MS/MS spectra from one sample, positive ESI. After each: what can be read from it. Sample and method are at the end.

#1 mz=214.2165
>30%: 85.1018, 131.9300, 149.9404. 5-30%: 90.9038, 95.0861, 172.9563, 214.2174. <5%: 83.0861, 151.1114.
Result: Best ion formula, uncertain: C13H28NO+. Some main peaks are unassigned, so the spectrum may be mixed. Retention 598 s.

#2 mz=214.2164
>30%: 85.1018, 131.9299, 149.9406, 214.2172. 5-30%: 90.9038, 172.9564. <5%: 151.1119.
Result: Best ion formula, uncertain: C13H28NO+. Some main peaks are unassigned, so the spectrum may be mixed. Retention 610 s.

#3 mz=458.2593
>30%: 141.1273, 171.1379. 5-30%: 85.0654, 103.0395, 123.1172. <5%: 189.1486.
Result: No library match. Candidate ion formulas, none certain: C19H40NO11+ (score 0.88, explains 97%). If right, neutral C19H36O11, [M+NH4]+. Under C19H40NO11+: fragments: 189.1486 C10H21O3+, 171.1379 C10H19O2+, 141.1273 C9H17O+, 123.1172 C9H15+, 103.0395 C4H7O3+, 85.0654 C5H9O+. Retention 606 s.

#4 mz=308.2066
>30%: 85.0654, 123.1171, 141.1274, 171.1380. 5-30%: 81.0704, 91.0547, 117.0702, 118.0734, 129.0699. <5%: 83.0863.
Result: Likely formula C14H26O6 ([M+NH4]+, ion C14H30NO6+). Retention 599 s.
Fragment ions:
- 171.1380: C10H19O2+
- 141.1274: C9H17O+
- 129.0699: C10H9+
- 123.1171: C9H15+
- 117.0702: C9H9+
- 91.0547: C7H7+
- 85.0654: C5H9O+
- 83.0863: C6H11+
- 81.0704: C6H9+

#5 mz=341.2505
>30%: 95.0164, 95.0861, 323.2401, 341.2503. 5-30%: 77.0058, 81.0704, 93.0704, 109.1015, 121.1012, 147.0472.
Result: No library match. Candidate ion formulas, none certain: C20H37O2S+ (score 0.49, explains 92%). Mass differences fit H2O to 323.2401. By mass alone: 121.1012 C9H13+, 109.1015 C8H13+, 95.0861 C7H11+, 93.0704 C7H9+, 81.0704 C6H9+. Retention 585 s.

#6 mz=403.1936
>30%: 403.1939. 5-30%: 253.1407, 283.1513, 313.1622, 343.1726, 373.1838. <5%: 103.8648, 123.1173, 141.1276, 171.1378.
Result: Best ion formula, uncertain: C17H32NaO9+. Retention 603 s.
Fragment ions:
- 403.1939: C17H32NaO9+ precursor
- 373.1838: C16H30NaO8+ (CH2O lost)
- 343.1726: C15H28NaO7+ (C2H4O2 lost)
- 313.1622: C14H26NaO6+ (C3H6O3 lost)
- 283.1513: C13H24NaO5+
- 253.1407: C12H22NaO4+
- 171.1378: C10H19O2+
- 141.1276: C9H17O+
- 123.1173: C9H15+

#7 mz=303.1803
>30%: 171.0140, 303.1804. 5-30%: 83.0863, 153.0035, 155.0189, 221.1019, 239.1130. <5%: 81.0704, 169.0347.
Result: Best ion formula, uncertain: C15H27O6+. This ion alone may not settle the call. Some main peaks are unassigned, so the spectrum may be mixed. Retention 605 s.

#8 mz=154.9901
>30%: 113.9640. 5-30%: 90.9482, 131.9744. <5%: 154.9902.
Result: Probably not a sample metabolite as such: iron adduct ion, FeC4H7N2O+. Retention 585 s.

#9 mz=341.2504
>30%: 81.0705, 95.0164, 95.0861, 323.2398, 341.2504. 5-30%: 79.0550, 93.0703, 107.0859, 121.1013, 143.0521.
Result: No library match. Formula: undetermined. Mass differences fit H2O to 323.2398. By mass alone: 121.1013 C9H13+, 107.0859 C8H11+, 95.0861 C7H11+, 93.0703 C7H9+, 81.0705 C6H9+, 79.0550 C6H7+. Retention 604 s.

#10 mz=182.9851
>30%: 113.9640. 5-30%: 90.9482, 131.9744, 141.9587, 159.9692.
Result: Likely inorganic or metal-containing ion. Retention 596 s.

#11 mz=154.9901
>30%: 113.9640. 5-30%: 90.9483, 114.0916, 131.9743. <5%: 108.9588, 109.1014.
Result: Probably not a sample metabolite as such: iron adduct ion, FeC4H7N2O+. Retention 609 s.

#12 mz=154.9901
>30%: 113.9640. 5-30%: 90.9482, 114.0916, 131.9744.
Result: Probably not a sample metabolite as such: iron adduct ion, FeC4H7N2O+. Retention 597 s.

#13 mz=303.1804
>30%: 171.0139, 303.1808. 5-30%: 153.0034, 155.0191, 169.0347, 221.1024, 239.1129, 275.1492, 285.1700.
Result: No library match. Formula: undetermined. Mass differences fit H2O to 285.1700, C2H4 to 275.1492. Retention 600 s.

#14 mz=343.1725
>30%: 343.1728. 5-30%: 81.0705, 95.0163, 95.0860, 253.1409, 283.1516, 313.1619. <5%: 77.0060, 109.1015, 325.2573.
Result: Best ion formula, uncertain: C15H28NaO7+. Retention 599 s.
Fragment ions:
- 343.1728: C15H28NaO7+ precursor
- 313.1619: C14H26NaO6+ (CH2O lost)
- 283.1516: C13H24NaO5+ (C2H4O2 lost)
- 253.1409: C12H22NaO4+ (C3H6O3 lost)
- 109.1015: C8H13+
- 95.0860: C7H11+
- 81.0705: C6H9+

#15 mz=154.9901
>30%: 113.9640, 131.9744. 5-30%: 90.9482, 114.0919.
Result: Probably not a sample metabolite as such: iron adduct ion, FeC4H7N2O+. Retention 603 s.

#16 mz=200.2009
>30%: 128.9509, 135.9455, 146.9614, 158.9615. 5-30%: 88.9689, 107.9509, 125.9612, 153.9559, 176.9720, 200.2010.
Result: Best ion formula, uncertain: C12H26NO+. Some main peaks are unassigned, so the spectrum may be mixed. Retention 599 s.

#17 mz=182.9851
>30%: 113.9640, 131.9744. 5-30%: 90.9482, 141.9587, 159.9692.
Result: Likely inorganic or metal-containing ion. Retention 584 s.

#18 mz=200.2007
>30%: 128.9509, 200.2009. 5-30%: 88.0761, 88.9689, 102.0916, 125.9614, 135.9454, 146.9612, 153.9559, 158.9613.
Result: Best ion formula, uncertain: C12H26NO+. Some main peaks are unassigned, so the spectrum may be mixed. Retention 606 s.

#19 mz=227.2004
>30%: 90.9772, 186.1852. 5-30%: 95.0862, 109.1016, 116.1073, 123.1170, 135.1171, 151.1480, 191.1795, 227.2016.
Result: Likely formula C14H26O2 ([M+H]+, ion C14H27O2+). Some main peaks are unassigned, so the spectrum may be mixed. Retention 590 s.

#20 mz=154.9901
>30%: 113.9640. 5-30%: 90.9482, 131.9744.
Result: Probably not a sample metabolite as such: iron adduct ion, FeC4H7N2O+. Retention 591 s.

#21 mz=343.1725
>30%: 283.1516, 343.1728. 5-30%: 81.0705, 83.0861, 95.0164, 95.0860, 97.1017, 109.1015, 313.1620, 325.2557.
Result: Best ion formula, uncertain: C15H28NaO7+. Retention 612 s.
Fragment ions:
- 343.1728: C15H28NaO7+ precursor
- 313.1620: C14H26NaO6+ (CH2O lost)
- 283.1516: C13H24NaO5+ (C2H4O2 lost)
- 109.1015: C8H13+
- 97.1017: C7H13+
- 95.0860: C7H11+
- 83.0861: C6H11+
- 81.0705: C6H9+

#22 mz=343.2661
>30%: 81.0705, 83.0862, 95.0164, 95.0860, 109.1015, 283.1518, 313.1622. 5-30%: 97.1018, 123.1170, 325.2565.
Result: Likely formula C20H38O2S ([M+H]+, ion C20H39O2S+). Retention 612 s.
Fragment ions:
- 325.2565: C20H37OS+ (H2O lost)
- 123.1170: C9H15+
- 109.1015: C8H13+
- 97.1018: C7H13+
- 95.0860: C7H11+
- 95.0164: C2H7O2S+
- 83.0862: C6H11+
- 81.0705: C6H9+

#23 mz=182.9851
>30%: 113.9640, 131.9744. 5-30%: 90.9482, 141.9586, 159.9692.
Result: Likely inorganic or metal-containing ion. Retention 589 s.

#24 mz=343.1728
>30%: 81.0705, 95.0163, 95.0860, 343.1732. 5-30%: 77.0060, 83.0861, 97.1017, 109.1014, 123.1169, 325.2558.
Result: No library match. Candidate ion formulas, none certain: C21H27O2S+ (score 0.42, explains 72%). By mass alone: 123.1169 C9H15+, 109.1014 C8H13+, 97.1017 C7H13+, 95.0860 C7H11+, 83.0861 C6H11+, 81.0705 C6H9+. Retention 606 s.

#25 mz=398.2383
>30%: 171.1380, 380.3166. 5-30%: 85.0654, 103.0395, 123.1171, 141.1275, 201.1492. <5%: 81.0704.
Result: Best ion formula, uncertain: C17H36NO9+. Retention 611 s.
Fragment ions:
- 201.1492: C11H21O3+
- 171.1380: C10H19O2+
- 141.1275: C9H17O+
- 123.1171: C9H15+
- 103.0395: C4H7O3+
- 85.0654: C5H9O+
- 81.0704: C6H9+

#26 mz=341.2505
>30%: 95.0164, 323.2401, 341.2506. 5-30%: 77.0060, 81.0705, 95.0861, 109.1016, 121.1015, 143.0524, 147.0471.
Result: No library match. Candidate ion formulas, none certain: C20H37O2S+ (score 0.55, explains 85%). Under C20H37O2S+: assigned ions: 323.2401 C20H35OS+, 147.0471 C6H11O2S+, 143.0524 C7H11OS+, 121.1015 C9H13+, 109.1016 C8H13+, 95.0861 C7H11+, 95.0164 C2H7O2S+, 81.0705 C6H9+, 77.0060 C2H5OS+. Mass differences fit H2O to 323.2401. Retention 592 s.

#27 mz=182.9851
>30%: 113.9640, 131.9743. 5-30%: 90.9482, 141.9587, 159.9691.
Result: Likely inorganic or metal-containing ion. Retention 601 s.

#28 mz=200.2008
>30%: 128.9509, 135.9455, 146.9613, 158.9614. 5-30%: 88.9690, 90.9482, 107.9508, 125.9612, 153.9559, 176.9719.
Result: Best ion formula, uncertain: C12H26NO+. Some main peaks are unassigned, so the spectrum may be mixed. Retention 587 s.

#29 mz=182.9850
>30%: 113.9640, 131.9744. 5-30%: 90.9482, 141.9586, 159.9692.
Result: Likely inorganic or metal-containing ion. Retention 608 s.

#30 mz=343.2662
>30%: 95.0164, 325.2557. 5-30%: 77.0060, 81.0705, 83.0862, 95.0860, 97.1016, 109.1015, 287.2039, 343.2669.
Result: Likely formula C20H38O2S ([M+H]+, ion C20H39O2S+). Retention 580 s.
Chance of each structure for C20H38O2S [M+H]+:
- CCCCCC=CCC=CCCCCCCCCS(=O)CCO (in silico), p=18%
- something else, p=82%
Fragment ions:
- 343.2669: C20H39O2S+ precursor
- 325.2557: C20H37OS+ (H2O lost)
- 287.2039: C16H31O2S+ (C4H8 lost)
- 109.1015: C8H13+
- 97.1016: C7H13+
- 95.0860: C7H11+
- 95.0164: C2H7O2S+
- 83.0862: C6H11+
- 81.0705: C6H9+
- 77.0060: C2H5OS+

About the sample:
MS platform: Q Exactive
Study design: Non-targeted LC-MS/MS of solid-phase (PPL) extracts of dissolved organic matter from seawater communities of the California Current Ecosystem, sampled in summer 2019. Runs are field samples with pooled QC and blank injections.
Run type: blank
Title: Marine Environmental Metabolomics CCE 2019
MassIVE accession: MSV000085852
